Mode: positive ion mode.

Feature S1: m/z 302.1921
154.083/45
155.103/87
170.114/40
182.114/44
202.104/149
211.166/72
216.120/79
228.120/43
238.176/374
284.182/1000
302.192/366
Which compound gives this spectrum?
Losses from the precursor: H2O to 284.182, CH2O2 + H2O to 238.176. RT = 254 s

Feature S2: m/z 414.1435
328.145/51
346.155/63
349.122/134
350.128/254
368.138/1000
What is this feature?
Losses from the precursor: CH2O2 to 368.138, CH2O2 + H2O to 350.128. RT = 255 s

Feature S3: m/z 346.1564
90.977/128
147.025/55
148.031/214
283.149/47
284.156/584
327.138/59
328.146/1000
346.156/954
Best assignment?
Formula candidates: C18H21FN3O3+ 0.59. Top candidate: [M+H]+ of C18H20FN3O3. Assuming C18H21FN3O3+: fragments: 328.146 C18H19FN3O2+, 284.156 C17H19FN3+, 148.031 C7H3FN3+, 147.025 C9H4FO+. RT = 256 s

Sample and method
Acquired on: Q Exactive
Sample metadata: run type: standard; method: Q Exactive, positive mode, top5 DDA
Dataset: Pseudonitzschia Cell Extracts 191228
Accession: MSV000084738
